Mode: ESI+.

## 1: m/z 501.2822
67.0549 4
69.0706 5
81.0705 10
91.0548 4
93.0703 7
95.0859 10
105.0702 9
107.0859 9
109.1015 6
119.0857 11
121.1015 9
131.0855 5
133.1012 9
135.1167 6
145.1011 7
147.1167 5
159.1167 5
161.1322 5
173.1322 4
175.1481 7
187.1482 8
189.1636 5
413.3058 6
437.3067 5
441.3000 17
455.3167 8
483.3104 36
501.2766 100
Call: By mass alone: 173.1322 C13H17+, 161.1322 C12H17+, 159.1167 C12H15+, 147.1167 C11H15+, 145.1011 C11H13+, 135.1167 C10H15+, 133.1012 C10H13+, 131.0855 C10H11+, 121.1015 C9H13+, 119.0857 C9H11+, 109.1015 C8H13+, 107.0859 C8H11+, 105.0702 C8H9+, 95.0859 C7H11+, 93.0703 C7H9+, 91.0548 C7H7+, 81.0705 C6H9+. Energy setting: 27.5.

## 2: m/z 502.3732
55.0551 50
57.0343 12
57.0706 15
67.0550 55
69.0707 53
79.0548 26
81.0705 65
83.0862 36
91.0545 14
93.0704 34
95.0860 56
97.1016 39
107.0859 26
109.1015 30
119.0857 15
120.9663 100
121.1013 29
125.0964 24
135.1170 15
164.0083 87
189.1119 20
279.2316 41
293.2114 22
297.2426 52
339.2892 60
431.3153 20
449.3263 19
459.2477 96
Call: Tentative composition C27H52NO7+. This spectrum alone may not be enough to confirm it. Energy setting: 27.5.
Fragment ions: 449.3263: C27H45O5+ (2 H2O + NH3 lost); 431.3153: C27H43O4+ (H9NO3 lost); 339.2892: C21H39O3+; 297.2426: C18H33O3+; 279.2316: C18H31O2+; 189.1119: C9H17O4+; 135.1170: C10H15+; 125.0964: C8H13O+; 121.1013: C9H13+; 119.0857: C9H11+; 109.1015: C8H13+; 107.0859: C8H11+; 97.1016: C7H13+; 95.0860: C7H11+; 93.0704: C7H9+; 91.0545: C7H7+; 83.0862: C6H11+; 81.0705: C6H9+; 79.0548: C6H7+; 69.0707: C5H9+; 67.0550: C5H7+; 57.0706: C4H9+; 57.0343: C3H5O+; 55.0551: C4H7+
Candidates for C27H48O7 [M+NH4]+, with the chance of each: CCCCCCCCCc1ccc(OCCOCCOCCOCCOCCOCCO)cc1: 0.13; CCCCCCC(C)(C)c1ccc(OCCOCCOCCOCCOCCOCCO)cc1: 0.05; not listed: 0.82

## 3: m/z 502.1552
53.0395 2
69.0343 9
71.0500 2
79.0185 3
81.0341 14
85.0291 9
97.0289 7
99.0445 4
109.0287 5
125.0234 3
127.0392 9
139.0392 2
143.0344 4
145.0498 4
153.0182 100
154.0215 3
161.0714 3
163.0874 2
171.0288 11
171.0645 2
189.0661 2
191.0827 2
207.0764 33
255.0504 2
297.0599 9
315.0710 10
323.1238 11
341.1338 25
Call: Tentatively COc1cc(O)cc(OC)c1OC1OC(COC(=O)c2cc(O)c(O)c(O)c2)C(O)C(O)C1O or a related isomer (C21H24O13, [M+NH4]+). Likely class: Organooxygen compounds. Energy setting: 27.5.
Fragment ions: 315.0710: C13H15O9+; 297.0599: C13H13O8+; 171.0288: C7H7O5+; 153.0182: C7H5O4+; 143.0344: C6H7O4+; 127.0392: C6H7O3+; 109.0287: C6H5O2+; 97.0289: C5H5O2+; 85.0291: C4H5O2+; 81.0341: C5H5O+; 69.0343: C4H5O+

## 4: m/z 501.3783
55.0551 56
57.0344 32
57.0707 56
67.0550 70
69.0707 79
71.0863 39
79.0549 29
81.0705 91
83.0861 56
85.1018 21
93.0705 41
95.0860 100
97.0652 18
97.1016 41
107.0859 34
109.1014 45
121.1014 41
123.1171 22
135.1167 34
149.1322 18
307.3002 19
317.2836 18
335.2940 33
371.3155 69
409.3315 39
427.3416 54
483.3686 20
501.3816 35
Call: Neutral losses: H2O to 483.3686. By mass alone: 149.1322 C11H17+, 135.1167 C10H15+, 123.1171 C9H15+, 121.1014 C9H13+, 109.1014 C8H13+, 107.0859 C8H11+, 97.1016 C7H13+, 97.0652 C6H9O+, 95.0860 C7H11+, 93.0705 C7H9+, 85.1018 C6H13+, 83.0861 C6H11+, 81.0705 C6H9+, 79.0549 C6H7+. Energy setting: 27.5.

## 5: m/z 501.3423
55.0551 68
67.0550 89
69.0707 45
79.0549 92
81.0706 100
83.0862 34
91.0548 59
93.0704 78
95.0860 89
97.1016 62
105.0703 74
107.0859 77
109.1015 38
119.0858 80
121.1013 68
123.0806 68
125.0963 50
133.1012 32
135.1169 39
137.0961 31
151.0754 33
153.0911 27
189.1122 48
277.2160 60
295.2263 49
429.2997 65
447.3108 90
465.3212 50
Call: Formula candidates: C27H49O8+ (89% of fragment height). Under C27H49O8+: fragment formulas: 465.3212 C27H45O6+, 447.3108 C27H43O5+, 429.2997 C27H41O4+, 295.2263 C18H31O3+, 277.2160 C18H29O2+, 189.1122 C9H17O4+, 153.0911 C9H13O2+, 151.0754 C9H11O2+, 137.0961 C9H13O+, 135.1169 C10H15+, 133.1012 C10H13+, 125.0963 C8H13O+, 123.0806 C8H11O+, 121.1013 C9H13+, 119.0858 C9H11+, 109.1015 C8H13+, 107.0859 C8H11+, 105.0703 C8H9+, 97.1016 C7H13+, 95.0860 C7H11+, 93.0704 C7H9+, 91.0548 C7H7+, 83.0862 C6H11+, 81.0706 C6H9+, 79.0549 C6H7+, 69.0707 C5H9+, 67.0550 C5H7+, 55.0551 C4H7+. Neutral losses: 2 H2O to 465.3212, 3 H2O to 447.3108. Energy setting: 27.5.

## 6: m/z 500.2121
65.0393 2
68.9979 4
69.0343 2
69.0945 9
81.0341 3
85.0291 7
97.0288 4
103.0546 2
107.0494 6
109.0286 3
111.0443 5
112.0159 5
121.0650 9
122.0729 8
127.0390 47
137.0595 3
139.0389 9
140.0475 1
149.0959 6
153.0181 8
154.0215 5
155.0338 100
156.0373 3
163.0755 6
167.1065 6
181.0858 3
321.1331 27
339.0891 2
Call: Formula candidates: C23H34NO11+ (89% of fragment height). Top candidate: [M+NH4]+ of C23H30O11. Under C23H34NO11+: peaks explained: 321.1331 C17H21O6+, 167.1065 C10H15O2+, 163.0755 C10H11O2+, 155.0338 C7H7O4+, 153.0181 C7H5O4+, 149.0959 C10H13O+, 139.0389 C7H7O3+, 127.0390 C6H7O3+, 121.0650 C8H9O+, 111.0443 C6H7O2+, 107.0494 C7H7O+, 85.0291 C4H5O2+. Energy setting: 27.5.

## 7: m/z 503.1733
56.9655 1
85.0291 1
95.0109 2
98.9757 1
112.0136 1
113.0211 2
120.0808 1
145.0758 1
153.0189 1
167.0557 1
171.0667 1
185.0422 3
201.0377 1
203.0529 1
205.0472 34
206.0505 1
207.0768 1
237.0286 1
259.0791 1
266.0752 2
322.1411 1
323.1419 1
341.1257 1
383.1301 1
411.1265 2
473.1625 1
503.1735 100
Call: Ion C20H32NaO13+, likely [M+Na]+ of C20H32O13; structure open. Energy setting: 27.5.
Fragment ions: 503.1735: precursor; 411.1265: C17H24NaO10+ (C3H8O3 lost); 205.0472: C9H10NaO4+; 185.0422: C6H10NaO5+; 113.0211: C3H6NaO3+; 95.0109: C3H4NaO2+

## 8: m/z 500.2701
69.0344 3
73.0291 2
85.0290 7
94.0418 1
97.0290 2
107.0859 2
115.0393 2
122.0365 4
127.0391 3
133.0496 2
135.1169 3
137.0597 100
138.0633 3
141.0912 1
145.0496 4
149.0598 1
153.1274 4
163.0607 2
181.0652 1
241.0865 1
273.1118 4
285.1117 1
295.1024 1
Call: Formula candidates: C21H42NO12+ (86% of fragment height). Top candidate: [M+NH4]+ of C21H38O12. Under C21H42NO12+: assigned ions: 153.1274 C10H17O+, 137.0597 C8H9O2+, 85.0290 C4H5O2+. Energy setting: 27.5.

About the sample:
Study organism: Callistemon rigidus
Instrument: Q Exactive
Dataset: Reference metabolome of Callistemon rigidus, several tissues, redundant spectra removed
